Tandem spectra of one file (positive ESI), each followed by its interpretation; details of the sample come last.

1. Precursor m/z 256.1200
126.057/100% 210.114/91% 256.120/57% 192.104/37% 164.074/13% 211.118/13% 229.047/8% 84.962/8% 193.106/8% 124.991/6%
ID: C12H18NO5+; most likely C12H17NO5 as [M+H]+. No structure assigned. Likely class: Carboxylic acids and derivatives. It comes off at 0.5 min.
Peak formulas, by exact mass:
  m/z 256.120 C12H18NO5+ precursor
  m/z 210.114 C11H16NO3+ loss of CH2O2
  m/z 192.104 C11H14NO2+ loss of CH2O2 + H2O
  m/z 164.074 C9H10NO2+ loss of C3H8O3
  m/z 126.057 C6H8NO2+

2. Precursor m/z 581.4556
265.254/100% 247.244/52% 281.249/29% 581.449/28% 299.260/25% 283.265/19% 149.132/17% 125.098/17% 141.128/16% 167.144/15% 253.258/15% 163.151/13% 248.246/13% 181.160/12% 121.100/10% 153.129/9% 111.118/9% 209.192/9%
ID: C36H62NaO4+; most likely C36H62O4 as [M+Na]+. No structure assigned. Likely class: Fatty Acyls. This scan alone may not settle the call. It comes off at 10.2 min.
Chance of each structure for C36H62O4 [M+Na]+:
  FAHFA 18:2/18:2, CCCCCC=CCC=CCCCCCCCC(=O)OC(C=CCC=CCCCCC)CCCCCCC(=O)O 0.18
  CCCCCC=CCC=CCCCCCCCC(=O)OC(C=CC=CCCCCCCCC(=O)O)CCCCC 0.09
  not listed 0.73
Peak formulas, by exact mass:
  m/z 299.260 C18H35O3+
  m/z 283.265 C18H35O2+
  m/z 209.192 C14H25O+
  m/z 181.160 C12H21O+
  m/z 167.144 C11H19O+
  m/z 153.129 C10H17O+
  m/z 141.128 C9H17O+
  m/z 125.098 C8H13O+
  m/z 111.118 C8H15+

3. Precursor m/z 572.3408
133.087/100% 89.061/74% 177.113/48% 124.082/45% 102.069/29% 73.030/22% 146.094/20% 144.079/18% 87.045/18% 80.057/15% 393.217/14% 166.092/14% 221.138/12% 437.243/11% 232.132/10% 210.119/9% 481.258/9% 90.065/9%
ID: Fragments with one fitting formula: 89.061 C4H9O2+, 87.045 C4H7O2+, 73.030 C3H5O2+. Often a marker: 89.061 (polyethylene glycol unit); isomers are possible. It comes off at 4.9 min.

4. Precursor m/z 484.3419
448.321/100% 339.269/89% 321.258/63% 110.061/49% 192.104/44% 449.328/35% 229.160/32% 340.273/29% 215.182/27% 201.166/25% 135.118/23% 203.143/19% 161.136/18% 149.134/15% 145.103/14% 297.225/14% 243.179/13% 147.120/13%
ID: C30H46NO4+; most likely C30H45NO4 as [M+H]+. No structure assigned. Likely class: Steroids and steroid derivatives. It comes off at 6.5 min.
Chance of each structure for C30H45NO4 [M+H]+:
  CC(CCC(=O)Nc1ccccc1O)C1CCC2C3CCC4CC(O)CCC4(C)C3CC(O)C12C (in silico) 0.13
  not listed 0.87
Peak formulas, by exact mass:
  m/z 339.269 C24H35O+
  m/z 321.258 C24H33+
  m/z 297.225 C21H29O+
  m/z 243.179 C17H23O+
  m/z 229.160 C16H21O+
  m/z 215.182 C16H23+
  m/z 203.143 C14H19O+
  m/z 201.166 C15H21+
  m/z 192.104 C11H14NO2+
  m/z 149.134 C11H17+
  m/z 147.120 C11H15+
  m/z 145.103 C11H13+
  m/z 135.118 C10H15+
  m/z 110.061 C6H8NO+

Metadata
Sample origin: Homo sapiens
MS platform: maXis
Preparation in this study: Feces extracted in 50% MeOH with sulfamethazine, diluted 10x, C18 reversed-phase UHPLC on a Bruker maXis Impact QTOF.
Sample metadata: clinical group: HIV infection with opioid and methamphetamine addiction; extract: 50% methanol; material: feces; treatment: no buffer; method: C18 RP-UHPLC, Bruker maXis Impact
Dataset: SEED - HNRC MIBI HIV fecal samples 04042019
Tags: CMI, SEED, HIV, fecal, Human
